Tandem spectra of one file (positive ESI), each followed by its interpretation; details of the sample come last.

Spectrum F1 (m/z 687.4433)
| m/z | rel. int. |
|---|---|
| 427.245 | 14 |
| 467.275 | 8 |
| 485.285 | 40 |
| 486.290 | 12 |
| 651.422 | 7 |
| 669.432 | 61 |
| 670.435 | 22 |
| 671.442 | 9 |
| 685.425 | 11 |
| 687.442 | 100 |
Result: Losses from the precursor: H2O to 669.432, 2 H2O to 651.422. Tentative formulas, best first: C40H64O7P+ 0.15. Retention time: 649 s.

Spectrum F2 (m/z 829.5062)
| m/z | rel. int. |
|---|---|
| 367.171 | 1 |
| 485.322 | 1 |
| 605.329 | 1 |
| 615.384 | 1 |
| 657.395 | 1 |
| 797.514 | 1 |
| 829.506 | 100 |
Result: Ion C45H74NaO12+, likely [M+Na]+ of C45H74O12; structure open. Estimated probability 0.86. Retention time: 679 s.
Possible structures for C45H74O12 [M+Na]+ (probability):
- 0.30 21-Hydroxy-oligomycin A, CCC1C=CC=CCC(C)C(O)C(C)(O)C(=O)C(C)C(O)C(C)C(=O)C(C)C(O)C(C)C=CC(=O)OC2C(C)C(CC1O)OC1(CCC(C)C(CC(C)O)O1)C2C
- 0.10 CCC1C=CC=CCC(C)C(C)(O)C(C)(O)C(=O)C(C)C(O)C(C)C(=O)C(C)C(O)C(C)C=CC(=O)OC2CC(CC1O)OC1(CCC(C)C(CC(C)O)O1)C2C
- 0.04 CCC1C=CC=CCC(C)C(O)C(C)(O)C(=O)C(C)C(O)C(C)C(=O)C(C)C(O)C(C)C=CC(=O)OC2C(C)C(CC1)OC1(OC(CC(C)O)C(C)CC1O)C2C (in silico)
- 0.03 CCC1C=CC=CCC(C)C(O)C(C)(O)C(=O)C(C)C(O)C(C)C(=O)C(C)C(O)C(C)C=CC(=O)OC2C(C)C(CC1)OC1(CCC(C)C(CC(C)O)O1)C2CO (in silico)
- 0.53 something else

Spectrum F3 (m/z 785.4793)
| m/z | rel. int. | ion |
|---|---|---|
| 207.174 | 1 |  |
| 233.077 | 1 | C11H14NaO4+ |
| 319.151 | 2 |  |
| 367.171 | 2 |  |
| 441.297 | 4 |  |
| 561.302 | 2 |  |
| 562.305 | 1 |  |
| 571.355 | 1 | C30H51O10+ |
| 783.501 | 4 |  |
| 785.479 | 100 | C43H70NaO11+ (precursor) |
Result: Best ion formula, uncertain: C43H70NaO11+. This scan alone may not settle the call. Estimated probability 0.71. Retention time: 685 s.
Possible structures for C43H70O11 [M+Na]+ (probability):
- 0.24 CC(O)CC1OC2(CCC1C)OC1CCCC=CC=CCC(C)C(O)C(C)(O)C(=O)C(C)C(O)C(C)C(=O)C(C)C(O)C(C)C=CC(=O)OC(C1C)C2C
- 0.76 something else

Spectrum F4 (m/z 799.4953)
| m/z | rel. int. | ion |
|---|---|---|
| 233.080 | 1 |  |
| 319.149 | 3 |  |
| 367.173 | 3 |  |
| 455.309 | 2 | C27H44NaO4+ |
| 469.327 | 2 | C28H46NaO4+ |
| 501.353 | 2 |  |
| 575.317 | 2 |  |
| 669.433 | 2 |  |
| 797.516 | 4 |  |
| 799.495 | 100 | C44H72NaO11+ (precursor) |
Result: Composition C44H72NaO11+; not identified further. Estimated probability 0.94. Retention time: 691 s.

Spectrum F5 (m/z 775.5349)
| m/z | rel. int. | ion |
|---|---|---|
| 149.134 | 52 | C11H17+ |
| 161.134 | 35 | C12H17+ |
| 165.128 | 53 | C11H17O+ |
| 177.165 | 69 | C13H21+ |
| 187.149 | 59 | C14H19+ |
| 189.165 | 58 | C14H21+ |
| 205.160 | 69 | C14H21O+ |
| 207.175 | 100 | C14H23O+ |
| 225.185 | 74 | C14H25O2+ |
| 293.174 | 35 | C17H25O4+ |
Result: [M+H]+ of C45H74O10; probably Oligomycin C, CCC1C=CC=CCC(C)C(O)C(C)C(=O)C(C)C(O)C(C)C(=O)C(C)C(O)C(C)C=CC(=O)OC2C(C)C(CC1)OC1(CCC(C)C(CC(C)O)O1)C2C or a near isomer. Estimated probability 0.76. Retention time: 723 s.
Possible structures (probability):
- 0.37 Oligomycin C, CCC1C=CC=CCC(C)C(O)C(C)C(=O)C(C)C(O)C(C)C(=O)C(C)C(O)C(C)C=CC(=O)OC2C(C)C(CC1)OC1(CCC(C)C(CC(C)O)O1)C2C as [M+H]+
- 0.04 CCC1C=CC=CCC(C)C(O)C(C)(O)C(=O)C(C)C(O)C(C)C(O)C(C)C(O)C(C)C=CC(=O)OC2C(C)C(CC1)OC1(CCC(C)C(CC(C)O)O1)C2C as [M+H-H2O]+ (in silico)
- 0.03 CCC1C=CC=CCC(C)CC(C)(O)C(=O)C(C)C(O)C(C)C(=O)C(C)C(O)C(C)C=CC(=O)OC2C(C)C(CC1)OC1(CCC(C)C(CC(C)O)O1)C2C as [M+H]+ (in silico)
- 0.56 something else

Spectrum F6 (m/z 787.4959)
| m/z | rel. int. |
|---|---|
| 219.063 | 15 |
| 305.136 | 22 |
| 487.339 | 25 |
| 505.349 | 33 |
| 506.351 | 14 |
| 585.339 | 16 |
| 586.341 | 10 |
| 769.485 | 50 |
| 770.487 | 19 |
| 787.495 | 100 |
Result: Losses from the precursor: H2O to 769.485. Retention time: 617 s.

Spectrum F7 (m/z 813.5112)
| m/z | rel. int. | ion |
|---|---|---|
| 367.171 | 1 |  |
| 469.327 | 2 | C28H46NaO4+ |
| 470.332 | 1 |  |
| 571.397 | 1 |  |
| 589.333 | 1 |  |
| 641.402 | 1 |  |
| 683.447 | 1 |  |
| 684.451 | 1 |  |
| 811.498 | 1 |  |
| 813.511 | 100 | C45H74NaO11+ (precursor) |
Result: [M+Na]+ of C45H74O11; best candidate, uncertain: oligomycin A, CCC1C=CC=CCC(C)C(O)C(C)(O)C(=O)C(C)C(O)C(C)C(=O)C(C)C(O)C(C)C=CC(=O)OC2C(C)C(CC1)OC1(CCC(C)C(CC(C)O)O1)C2C. Likely class: Macrolides and analogues. Estimated probability 0.68. Retention time: 725 s.
Possible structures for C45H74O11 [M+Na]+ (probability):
- 0.68 oligomycin A, CCC1C=CC=CCC(C)C(O)C(C)(O)C(=O)C(C)C(O)C(C)C(=O)C(C)C(O)C(C)C=CC(=O)OC2C(C)C(CC1)OC1(CCC(C)C(CC(C)O)O1)C2C
- 0.32 something else

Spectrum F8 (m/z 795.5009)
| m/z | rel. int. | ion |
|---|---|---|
| 367.282 | 4 |  |
| 469.327 | 5 |  |
| 573.336 | 3 | C31H50NaO8+ |
| 623.394 | 3 |  |
| 624.387 | 3 |  |
| 683.448 | 5 |  |
| 795.500 | 100 | C45H72NaO10+ (precursor) |
Result: Best ion formula, uncertain: C45H72NaO10+. This ion alone may not settle the call. Estimated probability 0.87. Retention time: 758 s.

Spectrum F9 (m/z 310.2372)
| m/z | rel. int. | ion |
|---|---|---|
| 147.082 | 9 | C10H11O+ |
| 149.062 | 100 | C9H9O2+ |
| 150.065 | 11 |  |
| 163.113 | 63 | C11H15O+ |
| 164.116 | 9 |  |
| 181.087 | 14 | C10H13O3+ |
| 203.143 | 10 |  |
| 205.122 | 11 |  |
| 219.175 | 28 | C15H23O+ |
| 220.178 | 7 |  |
Result: Best ion formula, uncertain: C18H32NO3+. Estimated probability 0.77. Retention time: 666 s.

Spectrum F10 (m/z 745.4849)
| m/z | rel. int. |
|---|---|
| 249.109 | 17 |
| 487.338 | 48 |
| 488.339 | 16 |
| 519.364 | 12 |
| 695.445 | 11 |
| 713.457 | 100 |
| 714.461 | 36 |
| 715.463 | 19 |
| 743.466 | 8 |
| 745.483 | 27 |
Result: No annotation. Retention time: 678 s.

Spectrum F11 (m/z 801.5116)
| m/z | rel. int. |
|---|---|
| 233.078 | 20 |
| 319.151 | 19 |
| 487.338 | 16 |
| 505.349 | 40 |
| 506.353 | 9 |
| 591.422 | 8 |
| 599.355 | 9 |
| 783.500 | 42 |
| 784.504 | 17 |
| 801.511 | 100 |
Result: Losses from the precursor: H2O to 783.500. Retention time: 626 s.

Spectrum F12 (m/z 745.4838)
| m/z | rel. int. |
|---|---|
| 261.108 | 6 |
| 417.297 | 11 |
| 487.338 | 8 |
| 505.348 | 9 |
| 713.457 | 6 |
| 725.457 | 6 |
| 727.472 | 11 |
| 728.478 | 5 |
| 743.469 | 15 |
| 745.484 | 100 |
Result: Losses from the precursor: CH4O to 713.457. Tentative formulas, best first: C38H69N2O12+ 0.09. Retention time: 641 s.

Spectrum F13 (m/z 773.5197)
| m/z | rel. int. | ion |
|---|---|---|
| 149.135 | 19 | C11H17+ |
| 179.108 | 18 | C11H15O2+ |
| 181.123 | 100 | C11H17O2+ |
| 187.149 | 20 | C14H19+ |
| 189.164 | 26 | C14H21+ |
| 207.175 | 40 | C14H23O+ |
| 215.180 | 14 | C16H23+ |
| 225.185 | 23 | C14H25O2+ |
| 329.247 | 15 | C22H33O2+ |
| 773.517 | 27 | C45H73O10+ (precursor) |
Result: Best ion formula, uncertain: C45H73O10+. Likely class: Macrolides and analogues. Estimated probability 0.89. Retention time: 708 s.
Possible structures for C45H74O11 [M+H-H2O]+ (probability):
- 0.30 oligomycin A, CCC1C=CC=CCC(C)C(O)C(C)(O)C(=O)C(C)C(O)C(C)C(=O)C(C)C(O)C(C)C=CC(=O)OC2C(C)C(CC1)OC1(CCC(C)C(CC(C)O)O1)C2C
- 0.70 something else

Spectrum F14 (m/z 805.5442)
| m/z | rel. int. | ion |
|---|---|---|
| 149.135 | 16 | C11H17+ |
| 181.123 | 42 | C11H17O2+ |
| 205.159 | 13 | C14H21O+ |
| 207.174 | 34 | C14H23O+ |
| 223.168 | 14 | C14H23O2+ |
| 225.186 | 20 | C14H25O2+ |
| 799.522 | 13 |  |
| 800.522 | 100 |  |
| 801.523 | 34 |  |
| 802.518 | 16 |  |
Result: Best ion formula, uncertain: C46H77O11+. Estimated probability 0.59. Retention time: 721 s.
Possible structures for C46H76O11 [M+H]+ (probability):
- 0.39 Oligomycin F, CCC(O)CC1OC2(CCC1C)OC1CCC(CC)C=CC=CCC(C)C(O)C(C)(O)C(=O)C(C)C(O)C(C)C(=O)C(C)C(O)C(C)C=CC(=O)OC(C1C)C2C
- 0.10 44-Homooligomycin A, CCC1C=CC=CCC(C)C(O)C(C)(O)C(=O)C(C)C(O)C(C)C(=O)C(C)C(O)C(C)C=CC(=O)OC2C(C)C(CC1)OC1(CCC(C)C(CC(C)O)O1)C2CC
- 0.51 something else

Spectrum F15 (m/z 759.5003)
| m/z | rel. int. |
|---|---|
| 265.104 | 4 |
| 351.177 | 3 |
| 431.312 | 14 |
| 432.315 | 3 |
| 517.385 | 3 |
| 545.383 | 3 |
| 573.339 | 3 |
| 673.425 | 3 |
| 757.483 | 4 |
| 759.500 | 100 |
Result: Tentative formulas, best first: C39H71N2O12+ 0.15; C36H77N2O10P2+ 0.09. Retention time: 652 s.

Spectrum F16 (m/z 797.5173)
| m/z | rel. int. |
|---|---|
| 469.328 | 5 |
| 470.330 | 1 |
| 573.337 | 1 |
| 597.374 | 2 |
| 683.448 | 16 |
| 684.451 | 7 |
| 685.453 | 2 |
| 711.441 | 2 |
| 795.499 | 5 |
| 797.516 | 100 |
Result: [M+Na]+ of C45H74O10; best candidate, uncertain: Oligomycin C, CCC1C=CC=CCC(C)C(O)C(C)C(=O)C(C)C(O)C(C)C(=O)C(C)C(O)C(C)C=CC(=O)OC2C(C)C(CC1)OC1(CCC(C)C(CC(C)O)O1)C2C. Likely class: Macrolides and analogues. Estimated probability 0.69. Retention time: 730 s.
Possible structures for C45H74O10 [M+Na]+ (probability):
- 0.69 Oligomycin C, CCC1C=CC=CCC(C)C(O)C(C)C(=O)C(C)C(O)C(C)C(=O)C(C)C(O)C(C)C=CC(=O)OC2C(C)C(CC1)OC1(CCC(C)C(CC(C)O)O1)C2C
- 0.31 something else

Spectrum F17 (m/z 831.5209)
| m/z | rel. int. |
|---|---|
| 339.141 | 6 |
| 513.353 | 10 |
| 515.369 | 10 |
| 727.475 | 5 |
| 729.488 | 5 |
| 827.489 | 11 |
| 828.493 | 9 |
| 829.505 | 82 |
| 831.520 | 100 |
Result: Best ion formula, uncertain: C45H76NaO12+. This ion alone may not settle the call. Retention time: 699 s.

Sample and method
Organism or sample type: Streptomyces
MS platform: Bruker maXis ESI Quadrupole TOF
This injection: extract: methanol, solid phase extraction; medium: YPM agar; material: agar culture extract
Repository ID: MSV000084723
